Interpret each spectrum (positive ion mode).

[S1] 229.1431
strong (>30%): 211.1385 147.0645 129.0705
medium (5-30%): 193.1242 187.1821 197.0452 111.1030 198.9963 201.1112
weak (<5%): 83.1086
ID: Composition C12H21O4+; not identified further. A better scan would help confirm this. Some main peaks are unassigned, so the spectrum may be mixed. Retention 14.2 min.

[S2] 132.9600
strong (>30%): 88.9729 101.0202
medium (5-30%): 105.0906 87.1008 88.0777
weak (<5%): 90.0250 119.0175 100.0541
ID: Reads as inorganic or metal-containing ion. A better scan would help confirm this. Retention 14.1 min.

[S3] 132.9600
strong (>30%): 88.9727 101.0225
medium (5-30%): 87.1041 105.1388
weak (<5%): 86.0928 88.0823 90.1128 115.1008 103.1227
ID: Reads as inorganic or metal-containing ion. A better scan would help confirm this. Retention 14.2 min.

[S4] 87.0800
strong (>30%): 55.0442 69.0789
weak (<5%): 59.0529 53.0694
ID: Composition C5H11O+; not identified further. A better scan would help confirm this. Some main peaks are unassigned, so the spectrum may be mixed. Retention 13.8 min.

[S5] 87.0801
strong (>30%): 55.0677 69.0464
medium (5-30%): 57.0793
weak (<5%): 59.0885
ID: Ion formula probably C5H11O+. A better scan would help confirm this. Some main peaks are unassigned, so the spectrum may be mixed. Retention 13.9 min.

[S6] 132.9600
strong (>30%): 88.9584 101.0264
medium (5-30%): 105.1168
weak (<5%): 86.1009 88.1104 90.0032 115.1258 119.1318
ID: Reads as inorganic or metal-containing ion. A better scan would help confirm this. Retention 14.3 min.

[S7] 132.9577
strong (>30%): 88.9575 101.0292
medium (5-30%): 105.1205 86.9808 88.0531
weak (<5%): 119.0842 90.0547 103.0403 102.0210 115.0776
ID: Reads as inorganic or metal-containing ion. A better scan would help confirm this. Retention 13.9 min.

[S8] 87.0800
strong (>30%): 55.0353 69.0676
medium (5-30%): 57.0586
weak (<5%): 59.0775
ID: Ion formula probably C5H11O+. A better scan would help confirm this. Some main peaks are unassigned, so the spectrum may be mixed. Retention 13.9 min.

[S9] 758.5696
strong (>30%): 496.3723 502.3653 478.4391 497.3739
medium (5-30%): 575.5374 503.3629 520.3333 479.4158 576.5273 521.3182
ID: A weak lead: PC 34:2, C42H80NO8P, [M+H]+. A better scan would help confirm this. Retention 13.8 min.
Fragment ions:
- 575.5374 C38H71O3+
- 502.3653 C27H53NO5P+
- 496.3723 C25H55NO6P+
- 478.4391 C27H61NO3P+

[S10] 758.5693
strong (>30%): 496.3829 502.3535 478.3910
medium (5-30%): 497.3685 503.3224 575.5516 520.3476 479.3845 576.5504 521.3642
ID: Ion formula probably C42H81NO8P+. Class: Glycerophospholipids. A better scan would help confirm this. Retention 13.8 min.
Fragment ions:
- 575.5516 C35H76O3P+
- 521.3642 C27H54O7P+
- 502.3535 C23H53NO8P+
- 479.3845 C26H56O5P+
- 478.3910 C29H52NO4+

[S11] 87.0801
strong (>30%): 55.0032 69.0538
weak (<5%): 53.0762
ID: Ion formula probably C5H11O+. A better scan would help confirm this. Some main peaks are unassigned, so the spectrum may be mixed. Retention 13.9 min.

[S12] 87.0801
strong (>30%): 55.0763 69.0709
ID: Composition C5H11O+; not identified further. A better scan would help confirm this. Some main peaks are unassigned, so the spectrum may be mixed. Retention 14.0 min.

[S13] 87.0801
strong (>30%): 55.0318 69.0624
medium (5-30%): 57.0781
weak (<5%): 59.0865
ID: Ion formula probably C5H11O+. A better scan would help confirm this. Some main peaks are unassigned, so the spectrum may be mixed. Retention 14.1 min.

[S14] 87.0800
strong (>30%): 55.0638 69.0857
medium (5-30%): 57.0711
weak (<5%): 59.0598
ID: Ion formula probably C5H11O+. A better scan would help confirm this. Some main peaks are unassigned, so the spectrum may be mixed. Retention 14.0 min.

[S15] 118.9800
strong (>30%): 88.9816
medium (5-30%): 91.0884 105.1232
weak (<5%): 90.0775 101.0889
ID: Reads as inorganic or metal-containing ion. A better scan would help confirm this. Retention 13.8 min.

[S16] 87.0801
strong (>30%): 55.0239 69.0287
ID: Ion formula probably C5H11O+. A better scan would help confirm this. Some main peaks are unassigned, so the spectrum may be mixed. Retention 14.0 min.

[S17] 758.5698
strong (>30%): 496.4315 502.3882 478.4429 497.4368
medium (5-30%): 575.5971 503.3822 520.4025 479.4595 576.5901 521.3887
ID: A weak lead: PC 34:2, C42H80NO8P, [M+H]+. A better scan would help confirm this. Retention 13.9 min.
Fragment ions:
- 520.4025 C31H54NO5+
- 478.4429 C27H61NO3P+

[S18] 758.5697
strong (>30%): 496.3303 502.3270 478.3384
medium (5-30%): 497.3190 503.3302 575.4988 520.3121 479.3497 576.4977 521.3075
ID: Ion formula probably C42H81NO8P+. A better scan would help confirm this. Retention 13.9 min.

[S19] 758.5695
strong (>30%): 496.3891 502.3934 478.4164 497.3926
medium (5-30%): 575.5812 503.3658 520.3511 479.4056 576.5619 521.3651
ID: A weak lead: PC 34:2, C42H80NO8P, [M+H]+. A better scan would help confirm this. Retention 13.8 min.
Fragment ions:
- 575.5812 C39H75O2+
- 521.3651 C27H54O7P+

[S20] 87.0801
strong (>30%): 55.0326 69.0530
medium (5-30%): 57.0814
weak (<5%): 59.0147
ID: Ion formula probably C5H11O+. A better scan would help confirm this. Some main peaks are unassigned, so the spectrum may be mixed. Retention 14.2 min.

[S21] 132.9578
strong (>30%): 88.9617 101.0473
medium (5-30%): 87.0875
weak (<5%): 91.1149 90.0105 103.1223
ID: Reads as inorganic or metal-containing ion. A better scan would help confirm this. Retention 13.9 min.

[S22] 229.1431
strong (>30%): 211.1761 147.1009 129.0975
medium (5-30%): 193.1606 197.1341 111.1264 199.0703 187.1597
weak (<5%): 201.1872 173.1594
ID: Ion formula probably C12H21O4+. A better scan would help confirm this. Some main peaks are unassigned, so the spectrum may be mixed. Retention 14.2 min.

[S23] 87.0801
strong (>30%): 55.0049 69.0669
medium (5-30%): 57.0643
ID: Ion formula probably C5H11O+. A better scan would help confirm this. Some main peaks are unassigned, so the spectrum may be mixed. Retention 14.1 min.

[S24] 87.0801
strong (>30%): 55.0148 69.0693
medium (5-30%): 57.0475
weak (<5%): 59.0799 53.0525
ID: Ion formula probably C5H11O+. A better scan would help confirm this. Some main peaks are unassigned, so the spectrum may be mixed. Retention 14.2 min.

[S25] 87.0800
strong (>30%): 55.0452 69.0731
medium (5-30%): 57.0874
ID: Composition C5H11O+; not identified further. A better scan would help confirm this. Some main peaks are unassigned, so the spectrum may be mixed. Retention 13.8 min.

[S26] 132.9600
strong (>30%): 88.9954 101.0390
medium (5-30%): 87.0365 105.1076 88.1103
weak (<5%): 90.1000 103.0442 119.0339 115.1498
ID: Reads as inorganic or metal-containing ion. A better scan would help confirm this. Retention 14.1 min.

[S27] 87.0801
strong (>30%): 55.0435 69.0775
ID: Composition C5H11O+; not identified further. A better scan would help confirm this. Some main peaks are unassigned, so the spectrum may be mixed. Retention 13.9 min.

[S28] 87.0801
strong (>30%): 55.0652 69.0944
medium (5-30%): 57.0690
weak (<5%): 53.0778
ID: Composition C5H11O+; not identified further. A better scan would help confirm this. Some main peaks are unassigned, so the spectrum may be mixed. Retention 14.1 min.

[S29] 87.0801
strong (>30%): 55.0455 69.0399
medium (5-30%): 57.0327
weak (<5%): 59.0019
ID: Ion formula probably C5H11O+. A better scan would help confirm this. Some main peaks are unassigned, so the spectrum may be mixed. Retention 14.0 min.

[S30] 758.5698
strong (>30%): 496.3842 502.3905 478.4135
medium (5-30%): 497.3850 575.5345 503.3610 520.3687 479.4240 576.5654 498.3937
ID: Ion formula probably C42H81NO8P+. A better scan would help confirm this. Retention 13.9 min.

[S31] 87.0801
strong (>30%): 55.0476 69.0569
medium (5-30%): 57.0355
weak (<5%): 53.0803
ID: Composition C5H11O+; not identified further. A better scan would help confirm this. Some main peaks are unassigned, so the spectrum may be mixed. Retention 13.8 min.

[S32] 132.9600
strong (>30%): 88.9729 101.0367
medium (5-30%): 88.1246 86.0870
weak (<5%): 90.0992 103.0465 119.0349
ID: Reads as inorganic or metal-containing ion. A better scan would help confirm this. Retention 14.0 min.

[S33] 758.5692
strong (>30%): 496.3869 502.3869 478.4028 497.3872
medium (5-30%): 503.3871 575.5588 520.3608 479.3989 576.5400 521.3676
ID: Ion formula probably C42H81NO8P+. A better scan would help confirm this. Retention 13.8 min.

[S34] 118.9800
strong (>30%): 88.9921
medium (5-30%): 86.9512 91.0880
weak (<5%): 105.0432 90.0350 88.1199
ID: Reads as inorganic or metal-containing ion. A better scan would help confirm this. Retention 14.0 min.

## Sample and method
Species: Homo sapiens
Instrument: LTQ Orbitrap Velos (Thermo Scientific)
Study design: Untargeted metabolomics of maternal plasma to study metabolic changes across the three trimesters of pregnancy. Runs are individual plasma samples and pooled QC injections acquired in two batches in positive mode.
Material: maternal plasma
Study: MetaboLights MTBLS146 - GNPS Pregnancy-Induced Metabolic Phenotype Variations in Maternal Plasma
